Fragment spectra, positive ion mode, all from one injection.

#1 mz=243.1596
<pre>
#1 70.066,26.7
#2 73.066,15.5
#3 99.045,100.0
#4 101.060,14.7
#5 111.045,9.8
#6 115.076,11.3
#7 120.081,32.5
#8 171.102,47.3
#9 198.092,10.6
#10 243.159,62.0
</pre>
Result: Small ions: 120.081 C8H10N+, 115.076 C6H11O2+, 111.045 C6H7O2+, 101.060 C5H9O2+, 99.045 C5H7O2+, 73.066 C4H9O+, 70.066 C4H8N+. Possible markers: 120.081 (phenylalanine immonium), 70.066 (proline immonium). No confident formula. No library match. Eluted at 419 s.

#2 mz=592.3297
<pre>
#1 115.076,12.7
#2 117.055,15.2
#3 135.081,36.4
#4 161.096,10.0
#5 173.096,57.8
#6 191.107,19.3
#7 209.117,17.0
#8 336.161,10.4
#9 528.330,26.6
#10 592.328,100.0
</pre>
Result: Small ions: 117.055 C5H9O3+. Candidate ion formulas, none certain: C32H50NO7S+, score 0.22. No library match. Eluted at 421 s.

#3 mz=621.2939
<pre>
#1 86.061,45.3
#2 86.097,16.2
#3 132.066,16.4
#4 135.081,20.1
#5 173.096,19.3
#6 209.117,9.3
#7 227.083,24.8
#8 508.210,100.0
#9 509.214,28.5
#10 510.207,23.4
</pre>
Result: Small ions: 132.066 C5H10NO3+, 86.097 C5H12N+, 86.061 C4H8NO+. Possible markers: 86.097 (leucine or isoleucine immonium). No confident formula. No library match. Eluted at 422 s.

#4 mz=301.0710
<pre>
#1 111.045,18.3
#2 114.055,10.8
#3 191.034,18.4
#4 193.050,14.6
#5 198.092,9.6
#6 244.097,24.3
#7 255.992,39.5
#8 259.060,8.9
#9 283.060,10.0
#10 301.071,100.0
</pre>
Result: The ion is C16H13O6+. Eluted at 422 s.

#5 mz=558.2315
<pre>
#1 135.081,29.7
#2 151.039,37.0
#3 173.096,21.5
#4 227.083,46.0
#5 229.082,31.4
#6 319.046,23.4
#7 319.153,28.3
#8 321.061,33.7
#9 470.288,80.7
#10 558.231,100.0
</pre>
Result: No confident formula. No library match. Eluted at 423 s.

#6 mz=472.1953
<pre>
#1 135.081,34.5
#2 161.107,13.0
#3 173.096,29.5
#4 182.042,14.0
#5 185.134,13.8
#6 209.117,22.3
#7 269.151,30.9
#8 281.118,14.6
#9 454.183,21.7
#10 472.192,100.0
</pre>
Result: Small ions: 161.107 C10H13N2+. Candidate ion formulas, none certain: C23H31NNaO8+, score 0.15. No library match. Eluted at 424 s.

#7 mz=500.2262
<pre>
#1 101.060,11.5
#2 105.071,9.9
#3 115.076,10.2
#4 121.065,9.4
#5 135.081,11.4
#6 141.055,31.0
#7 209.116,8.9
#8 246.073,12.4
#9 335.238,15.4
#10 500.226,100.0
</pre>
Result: Small ions: 105.071 C8H9+, 101.060 C5H9O2+. No confident formula. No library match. Eluted at 424 s.

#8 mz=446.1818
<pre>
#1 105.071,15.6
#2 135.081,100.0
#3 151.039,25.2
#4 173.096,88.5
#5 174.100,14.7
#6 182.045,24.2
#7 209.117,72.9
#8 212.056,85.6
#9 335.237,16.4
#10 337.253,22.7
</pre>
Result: C23H28NO8+; most likely C23H27NO8 as [M+H]+. No structure assigned. This scan alone may not settle the call. Eluted at 426 s.
Assigned peaks: 105.071 C8H9+; 151.039 C8H7O3+; 173.096 C12H13O+; 182.045 C8H8NO4+; 209.117 C12H17O3+; 212.056 C9H10NO5+

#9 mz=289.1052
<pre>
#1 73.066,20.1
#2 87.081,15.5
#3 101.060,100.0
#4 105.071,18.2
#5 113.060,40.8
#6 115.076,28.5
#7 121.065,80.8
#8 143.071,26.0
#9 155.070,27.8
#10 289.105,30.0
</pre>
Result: Best ion formula, uncertain: C14H18NaO5+. Another ion of the same compound would help confirm this. Eluted at 426 s.
Assigned peaks: 73.066 C4H9O+; 87.081 C5H11O+; 101.060 C5H9O2+ loss of C9H9NaO3; 105.071 C8H9+ loss of C6H9NaO5; 113.060 C6H9O2+ loss of C8H9NaO3; 115.076 C6H11O2+ loss of C8H7NaO3; 143.071 C7H11O3+ loss of C7H7NaO2; 155.070 C8H11O3+ loss of C6H7NaO2; 289.105 precursor

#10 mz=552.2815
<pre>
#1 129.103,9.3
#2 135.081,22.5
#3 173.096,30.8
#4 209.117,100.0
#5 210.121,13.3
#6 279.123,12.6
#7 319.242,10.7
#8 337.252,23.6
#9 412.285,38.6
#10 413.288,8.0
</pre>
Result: Small ions: 129.103 C6H13N2O+. No confident formula. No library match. Eluted at 426 s.

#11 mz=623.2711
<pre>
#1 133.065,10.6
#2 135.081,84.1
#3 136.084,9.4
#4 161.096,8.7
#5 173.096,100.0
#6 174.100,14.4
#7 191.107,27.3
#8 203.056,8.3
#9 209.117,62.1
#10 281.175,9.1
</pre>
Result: No confident formula. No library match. Eluted at 431 s.

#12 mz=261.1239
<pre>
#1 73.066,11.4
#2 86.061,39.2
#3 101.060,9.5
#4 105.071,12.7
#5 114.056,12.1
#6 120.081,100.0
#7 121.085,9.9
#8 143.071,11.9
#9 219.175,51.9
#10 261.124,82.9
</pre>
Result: Tentatively cyclo(Phe-4-Hyp), O=C1C(Cc2ccccc2)N=C(O)C2CC(O)CN12 or a related isomer (C14H16N2O3, [M+H]+). Eluted at 432 s.
Structure candidates for C14H16N2O3 [M+H]+, most likely first: cyclo(Phe-4-Hyp), O=C1C(Cc2ccccc2)N=C(O)C2CC(O)CN12 (16%); cyclo(-L-Phe-D-6-Hyp), O=C1C(Cc2ccccc2)N=C(O)C2(O)CCCN12 (7%); something else (77%)
Assigned peaks: 73.066 C4H9O+ loss of C10H8N2O2; 86.061 C4H8NO+ loss of C10H9NO2; 101.060 C5H9O2+ loss of C9H8N2O; 105.071 C8H9+ loss of C6H8N2O3; 114.056 C5H8NO2+ loss of C9H9NO; 120.081 C8H10N+ loss of C6H7NO3; 143.071 C7H11O3+ loss of C7H6N2; 261.124 precursor

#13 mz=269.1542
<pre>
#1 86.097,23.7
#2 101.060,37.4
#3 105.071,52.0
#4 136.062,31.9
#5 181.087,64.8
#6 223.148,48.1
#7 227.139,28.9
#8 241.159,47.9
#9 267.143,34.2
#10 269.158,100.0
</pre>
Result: Small ions: 105.071 C8H9+, 86.097 C5H12N+. Possible markers: 86.097 (leucine or isoleucine immonium). No confident formula. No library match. Eluted at 432 s.

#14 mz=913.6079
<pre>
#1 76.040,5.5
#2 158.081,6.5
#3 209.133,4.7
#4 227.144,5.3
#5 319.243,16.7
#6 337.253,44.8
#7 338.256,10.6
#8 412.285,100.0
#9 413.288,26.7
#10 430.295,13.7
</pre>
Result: Tentatively CC(CCC(=O)NCC(=O)OC1CCC2(C)C(C1)CC(O)C1C2CC(O)C2(C)C(C(C)CCC(=O)NCC(=O)O)CCC12)C1CCC2C3C(O)CC4CC(O)CCC4(C)C3CC(O)C12C or a related isomer (C52H84N2O11, [M+H]+). Eluted at 437 s.
Structure candidates for C52H84N2O11 [M+H]+, most likely first: CC(CCC(=O)NCC(=O)OC1CCC2(C)C(C1)CC(O)C1C2CC(O)C2(C)C(C(C)CCC(=O)NCC(=O)O)CCC12)C1CCC2C3C(O)CC4CC(O)CCC4(C)C3CC(O)C12C (38%); something else (62%)
Assigned peaks: 76.040 C2H6NO2+; 158.081 C7H12NO3+; 209.133 C16H17+; 227.144 C16H19O+; 319.243 C24H31+; 337.253 C24H33O+; 412.285 C26H38NO3+; 430.295 C26H40NO4+

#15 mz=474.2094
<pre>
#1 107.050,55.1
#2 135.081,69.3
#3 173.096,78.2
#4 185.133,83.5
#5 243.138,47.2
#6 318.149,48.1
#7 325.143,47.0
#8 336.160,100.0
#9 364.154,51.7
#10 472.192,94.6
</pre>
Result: Small ions: 107.050 C7H7O+. No confident formula. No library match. Eluted at 438 s.

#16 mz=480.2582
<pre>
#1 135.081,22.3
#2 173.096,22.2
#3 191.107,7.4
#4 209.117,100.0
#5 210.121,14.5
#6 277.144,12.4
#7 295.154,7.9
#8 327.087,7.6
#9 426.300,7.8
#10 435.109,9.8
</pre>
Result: C25H38NO8+; most likely C25H34O8 as [M+NH4]+. No structure assigned. Eluted at 440 s.
Assigned peaks: 173.096 C12H13O+; 191.107 C12H15O2+; 209.117 C12H17O3+; 277.144 C16H21O4+; 295.154 C16H23O5+ loss of C9H15NO3

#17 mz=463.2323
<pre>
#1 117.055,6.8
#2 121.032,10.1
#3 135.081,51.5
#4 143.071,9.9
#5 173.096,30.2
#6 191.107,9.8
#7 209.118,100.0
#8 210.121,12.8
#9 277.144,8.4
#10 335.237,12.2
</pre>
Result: C25H35O8+; most likely C25H34O8 as [M+H]+. No structure assigned. Class: Benzene and substituted derivatives. Eluted at 440 s.
Assigned peaks: 117.055 C5H9O3+; 143.071 C7H11O3+; 173.096 C12H13O+; 191.107 C12H15O2+; 209.118 C12H17O3+; 277.144 C16H21O4+ loss of C9H14O4

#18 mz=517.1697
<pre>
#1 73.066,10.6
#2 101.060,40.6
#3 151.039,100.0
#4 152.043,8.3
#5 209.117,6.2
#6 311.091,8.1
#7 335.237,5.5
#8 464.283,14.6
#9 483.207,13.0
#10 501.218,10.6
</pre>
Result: Best ion formula, uncertain: C26H29O11+. Eluted at 442 s.
Assigned peaks: 73.066 C4H9O+; 101.060 C5H9O2+; 151.039 C8H7O3+; 209.117 C12H17O3+; 311.091 C18H15O5+

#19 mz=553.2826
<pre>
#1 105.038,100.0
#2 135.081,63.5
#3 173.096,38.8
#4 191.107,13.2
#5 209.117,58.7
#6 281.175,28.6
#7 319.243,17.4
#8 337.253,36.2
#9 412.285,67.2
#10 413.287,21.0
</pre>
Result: No confident formula. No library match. Eluted at 446 s.

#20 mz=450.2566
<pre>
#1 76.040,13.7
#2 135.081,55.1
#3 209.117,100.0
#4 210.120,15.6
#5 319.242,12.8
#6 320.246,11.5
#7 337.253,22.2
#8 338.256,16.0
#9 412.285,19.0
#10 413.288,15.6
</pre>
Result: C25H37O7+; most likely C25H36O7 as [M+H]+. No structure assigned. Class: Benzene and substituted derivatives. What was isolated is the M+1 isotope of that ion. Eluted at 447 s.

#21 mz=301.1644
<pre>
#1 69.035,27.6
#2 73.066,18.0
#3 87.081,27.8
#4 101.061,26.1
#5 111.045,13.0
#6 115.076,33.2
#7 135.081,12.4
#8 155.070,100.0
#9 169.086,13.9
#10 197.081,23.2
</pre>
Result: Best ion formula, uncertain: C15H25O6+. Eluted at 448 s.
Structure candidates for C15H24O6 [M+H]+, most likely first: C=CCCCOC1CC(OC(C)=O)C(O)(C(C)=O)C(C)O1 (14%); C=C(C)C(=O)OC(C1COC(C)(C)O1)C1COC(C)(C)O1 (4%); something else (82%)
Assigned peaks: 69.035 C4H5O+; 73.066 C4H9O+; 87.081 C5H11O+; 101.061 C5H9O2+; 111.045 C6H7O2+ loss of C9H18O4; 115.076 C6H11O2+ loss of C9H14O4; 155.070 C8H11O3+ loss of C7H14O3; 169.086 C9H13O3+ loss of C6H12O3; 197.081 C10H13O4+ loss of C5H12O2

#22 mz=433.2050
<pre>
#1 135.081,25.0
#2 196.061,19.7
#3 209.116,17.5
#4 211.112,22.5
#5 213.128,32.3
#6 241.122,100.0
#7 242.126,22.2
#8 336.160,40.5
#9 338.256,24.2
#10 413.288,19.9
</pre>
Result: No confident formula. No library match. Eluted at 449 s.

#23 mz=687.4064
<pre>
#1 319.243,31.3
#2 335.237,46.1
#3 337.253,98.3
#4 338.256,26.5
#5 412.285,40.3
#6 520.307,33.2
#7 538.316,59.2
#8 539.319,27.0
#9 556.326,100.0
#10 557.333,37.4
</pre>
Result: Best ion formula, uncertain: C34H59N2O12+. Another ion of the same compound would help confirm this. Eluted at 450 s.
Assigned peaks: 319.243 C24H31+; 335.237 C24H31O+; 337.253 C24H33O+; 412.285 C23H40O6+•; 520.307 C29H44O8+•; 538.316 C32H44NO6+ loss of C2H15NO6

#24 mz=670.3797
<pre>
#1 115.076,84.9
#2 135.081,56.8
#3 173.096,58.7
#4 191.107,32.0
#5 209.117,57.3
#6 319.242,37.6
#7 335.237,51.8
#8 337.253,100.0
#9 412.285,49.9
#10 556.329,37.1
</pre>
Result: C34H56NO12+; most likely C34H55NO12 as [M+H]+. No structure assigned. Class: Steroids and steroid derivatives. Eluted at 450 s.
Assigned peaks: 115.076 C6H11O2+; 173.096 C12H13O+; 191.107 C12H15O2+; 209.117 C12H17O3+; 319.242 C24H31+; 335.237 C24H31O+; 337.253 C24H33O+; 412.285 C26H38NO3+; 556.329 C32H46NO7+ loss of C2H10O5

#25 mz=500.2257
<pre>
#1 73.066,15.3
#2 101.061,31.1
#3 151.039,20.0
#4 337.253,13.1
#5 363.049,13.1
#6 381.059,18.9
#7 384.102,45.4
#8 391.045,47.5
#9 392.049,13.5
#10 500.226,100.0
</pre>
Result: Small ions: 101.061 C5H9O2+, 73.066 C4H9O+. No confident formula. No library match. Eluted at 451 s.

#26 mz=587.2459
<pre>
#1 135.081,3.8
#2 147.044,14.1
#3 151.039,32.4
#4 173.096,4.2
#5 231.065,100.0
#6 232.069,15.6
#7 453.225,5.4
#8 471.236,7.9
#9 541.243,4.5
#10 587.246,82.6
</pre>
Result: C29H40NaO11+; most likely C29H40O11 as [M+Na]+. No structure assigned. Eluted at 453 s.
Assigned peaks: 147.044 C9H7O2+; 151.039 C8H7O3+; 173.096 C12H13O+; 231.065 C13H11O4+; 453.225 C25H34NaO6+ loss of C4H6O5; 471.236 C25H36NaO7+ loss of C4H4O4; 541.243 C28H38NaO9+ loss of CH2O2; 587.246 precursor

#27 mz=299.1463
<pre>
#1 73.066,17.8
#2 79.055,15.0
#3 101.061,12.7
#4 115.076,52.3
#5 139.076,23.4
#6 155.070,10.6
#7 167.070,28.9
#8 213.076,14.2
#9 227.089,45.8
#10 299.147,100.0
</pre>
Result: Small ions: 115.076 C6H11O2+, 101.061 C5H9O2+, 79.055 C6H7+, 73.066 C4H9O+. No confident formula. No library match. Eluted at 453 s.

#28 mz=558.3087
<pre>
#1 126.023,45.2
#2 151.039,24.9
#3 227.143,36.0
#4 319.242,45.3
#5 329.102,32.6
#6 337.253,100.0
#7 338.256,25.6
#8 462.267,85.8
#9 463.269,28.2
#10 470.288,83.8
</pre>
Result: C28H48NO8S+; most likely C28H47NO8S as [M+H]+. No structure assigned. Eluted at 456 s.
Assigned peaks: 126.023 C2H8NO3S+; 151.039 C8H7O3+; 227.143 C16H19O+; 462.267 C26H40NO4S+ loss of C2H8O4; 470.288 C25H42O8+•

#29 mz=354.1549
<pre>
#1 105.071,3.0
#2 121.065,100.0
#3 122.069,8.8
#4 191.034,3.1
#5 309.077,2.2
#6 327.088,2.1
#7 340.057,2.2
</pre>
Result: Candidate ion formulas, none certain: C17H24NO7+, score 0.73. If right, neutral C17H20O7, [M+NH4]+. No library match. Eluted at 457 s.

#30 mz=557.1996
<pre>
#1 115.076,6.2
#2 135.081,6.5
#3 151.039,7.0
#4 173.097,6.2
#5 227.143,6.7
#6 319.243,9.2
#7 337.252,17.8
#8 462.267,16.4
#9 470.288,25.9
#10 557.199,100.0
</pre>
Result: C27H34NaO11+; most likely C27H34O11 as [M+Na]+. No structure assigned. Another ion of the same compound would help confirm this. Eluted at 458 s.
Assigned peaks: 115.076 C6H11O2+; 151.039 C8H7O3+; 173.097 C12H13O+; 227.143 C16H19O+; 557.199 precursor

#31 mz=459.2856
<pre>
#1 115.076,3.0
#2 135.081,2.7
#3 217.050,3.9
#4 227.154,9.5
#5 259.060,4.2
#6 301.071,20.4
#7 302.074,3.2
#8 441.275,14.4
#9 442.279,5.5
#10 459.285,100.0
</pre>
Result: Small ions: 115.076 C6H11O2+. No confident formula. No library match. Eluted at 458 s.

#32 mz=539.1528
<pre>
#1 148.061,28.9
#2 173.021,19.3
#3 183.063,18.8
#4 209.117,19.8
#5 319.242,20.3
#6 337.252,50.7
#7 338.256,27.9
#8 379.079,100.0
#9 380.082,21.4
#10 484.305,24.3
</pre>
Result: C26H28NaO11+; most likely C26H28O11 as [M+Na]+. No structure assigned. Eluted at 461 s.
Assigned peaks: 173.021 C8H6NaO3+; 183.063 C7H12NaO4+; 209.117 C12H17O3+; 379.079 C19H16NaO7+ loss of C7H12O4

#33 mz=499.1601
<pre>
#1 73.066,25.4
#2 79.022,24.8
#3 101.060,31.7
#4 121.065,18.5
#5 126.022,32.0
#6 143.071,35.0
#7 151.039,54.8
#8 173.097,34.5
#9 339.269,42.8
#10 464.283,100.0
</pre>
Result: Small ions: 101.060 C5H9O2+, 73.066 C4H9O+. No confident formula. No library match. Eluted at 461 s.

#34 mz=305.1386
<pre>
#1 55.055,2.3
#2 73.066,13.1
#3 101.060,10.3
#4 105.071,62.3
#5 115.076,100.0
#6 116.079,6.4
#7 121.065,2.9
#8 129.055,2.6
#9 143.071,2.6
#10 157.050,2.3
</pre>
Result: Best ion formula, uncertain: C17H21O5+. Eluted at 463 s.
Assigned peaks: 73.066 C4H9O+; 101.060 C5H9O2+; 105.071 C8H9+; 115.076 C6H11O2+ loss of C11H10O3

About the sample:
Sample origin: Fusarium fujikuroi
Mass spectrometer: Q Exactive
Sample: medium: low-nitrogen ICI medium (6 mM NH4NO3); treatment: conditioned medium of R. solanacearum GMI1000 (ralsolamycin producer); material: culture extract
Title: Fusarium
